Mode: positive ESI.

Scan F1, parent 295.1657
strong (>30%): 84.0446 [C4H6NO+] 86.0966 [C5H12N+] 120.0809 [C8H10N+] 166.0865 [C9H12NO2+] 231.1132 [C13H15N2O2+ (C2H8O2 lost)] 277.1185
medium (5-30%): 102.0550 [C4H8NO2+] 159.0767 [C6H11N2O3+] 182.0813 [C9H12NO3+] 186.0914 [C12H12NO+] 259.1081
weak (<5%): 84.0809 129.1023 136.0758 [C8H10NO+] 137.0235 [C7H5O3+] 165.0549 295.1643 [precursor]
Annotation: Tentatively H-Leu-Tyr-OH, CC(C)CC(N)C(=O)NC(Cc1ccc(O)cc1)C(=O)O or a related isomer (C15H22N2O4, [M+H]+). Estimated probability 0.54. RT 89 s.
Ranked candidates for C15H22N2O4 [M+H]+: H-Leu-Tyr-OH, CC(C)CC(N)C(=O)NC(Cc1ccc(O)cc1)C(=O)O 0.54; Ile-Tyr, CCC(C)C(N)C(=O)NC(Cc1ccc(O)cc1)C(=O)O 0.11; something else 0.35

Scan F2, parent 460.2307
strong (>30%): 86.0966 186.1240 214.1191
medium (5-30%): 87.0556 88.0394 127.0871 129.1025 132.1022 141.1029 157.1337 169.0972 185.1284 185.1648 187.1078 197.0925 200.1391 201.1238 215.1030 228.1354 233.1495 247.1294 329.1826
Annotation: By mass alone: 169.0972 C8H13N2O2+, 157.1337 C8H17N2O+, 141.1029 C7H13N2O+, 132.1022 C6H14NO2+, 129.1025 C6H13N2O+, 127.0871 C6H11N2O+, 88.0394 C3H6NO2+, 87.0556 C3H7N2O+, 86.0966 C5H12N+. Often a marker: 86.0966 (leucine or isoleucine immonium); isomers are possible. Tentative formulas, best first: C21H38N3O4S2+, score 0.18. RT 125 s.

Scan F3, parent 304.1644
strong (>30%): 159.0918 [C10H11N2+] 188.0708 [C11H10NO2+] 205.0974 [C11H13N2O2+ (C5H9NO lost)] 287.1392 [C16H19N2O3+ (NH3 lost)]
medium (5-30%): 84.0812 [C5H10N+] 86.0967 [C5H12N+] 116.0708 [C5H10NO2+] 120.0811 [C8H10N+] 127.0866 [C6H11N2O+] 129.1022 [C6H13N2O+] 130.0653 [C9H8N+] 132.0807 [C9H10N+] 144.0810 [C10H10N+] 146.0599 [C9H8NO+] 170.0602 [C11H8NO+] 259.1453 [C15H19N2O2+ (CH3NO lost)] 304.1652 [precursor]
weak (<5%): 88.0395 [C3H6NO2+] 98.0598 121.0839 226.8935 263.1388
Annotation: Tentatively tryptophylvaline, CC(C)C(NC(=O)C(N)Cc1c[nH]c2ccccc12)C(=O)O or a related isomer (C16H21N3O3, [M+H]+). Estimated probability 0.55. RT 129 s.
Ranked candidates for C16H21N3O3 [M+H]+: tryptophylvaline, CC(C)C(NC(=O)C(N)Cc1c[nH]c2ccccc12)C(=O)O 0.55; Val-trp, CC(C)C(N)C(=O)NC(Cc1c[nH]c2ccccc12)C(=O)O 0.11; something else 0.34

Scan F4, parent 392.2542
strong (>30%): 86.0966 [C5H12N+] 199.1806 [C11H23N2O+]
medium (5-30%): 120.0807 [C8H10N+] 149.0237 [C8H5O3+] 227.1756 [C12H23N2O2+]
weak (<5%): 150.0273 166.0863 [C9H12NO2+] 233.1647 279.1710 [C15H23N2O3+]
Annotation: Tentatively Leu-Leu-Phe, CC(C)CC(N)C(=O)NC(CC(C)C)C(=O)NC(Cc1ccccc1)C(=O)O or a related isomer (C21H33N3O4, [M+H]+). Likely class: Polypeptides. Estimated probability 0.52. RT 173 s.
Ranked candidates for C21H33N3O4 [M+H]+: Leu-Leu-Phe, CC(C)CC(N)C(=O)NC(CC(C)C)C(=O)NC(Cc1ccccc1)C(=O)O 0.21; Ile-Leu-Phe, CCC(C)C(N)C(=O)NC(CC(C)C)C(=O)NC(Cc1ccccc1)C(=O)O 0.05; Leu-Ile-Phe, CCC(C)C(NC(=O)C(N)CC(C)C)C(=O)NC(Cc1ccccc1)C(=O)O 0.05; Ile-Ile-Phe, CCC(C)C(N)C(=O)NC(C(=O)NC(Cc1ccccc1)C(=O)O)C(C)CC 0.04; something else 0.65

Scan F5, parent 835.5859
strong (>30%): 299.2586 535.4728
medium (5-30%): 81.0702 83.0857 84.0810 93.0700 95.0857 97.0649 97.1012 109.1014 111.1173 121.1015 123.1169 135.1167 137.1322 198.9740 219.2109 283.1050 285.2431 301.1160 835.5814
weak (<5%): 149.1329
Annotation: By mass alone: 137.1322 C10H17+, 135.1167 C10H15+, 123.1169 C9H15+, 121.1015 C9H13+, 111.1173 C8H15+, 109.1014 C8H13+, 97.1012 C7H13+, 97.0649 C6H9O+, 95.0857 C7H11+, 93.0700 C7H9+, 84.0810 C5H10N+, 83.0857 C6H11+, 81.0702 C6H9+. Often a marker: 84.0810 (lysine or pipecolate immonium); isomers are possible. RT 327 s.

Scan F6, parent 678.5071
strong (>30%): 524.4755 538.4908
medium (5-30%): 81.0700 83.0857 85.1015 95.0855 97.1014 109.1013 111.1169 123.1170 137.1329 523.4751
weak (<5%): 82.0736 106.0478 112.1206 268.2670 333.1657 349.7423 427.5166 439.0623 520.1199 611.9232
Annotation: Ion formula C36H73NO8P+; adduct and structure open. RT 460 s.

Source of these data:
Sample origin: Bacillus subtilis
Mass spectrometer: Q Exactive
Preparation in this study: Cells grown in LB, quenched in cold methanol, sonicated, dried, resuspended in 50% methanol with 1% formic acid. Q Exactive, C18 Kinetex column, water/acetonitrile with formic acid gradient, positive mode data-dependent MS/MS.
Project: Bacillus-Fungus interaction IV
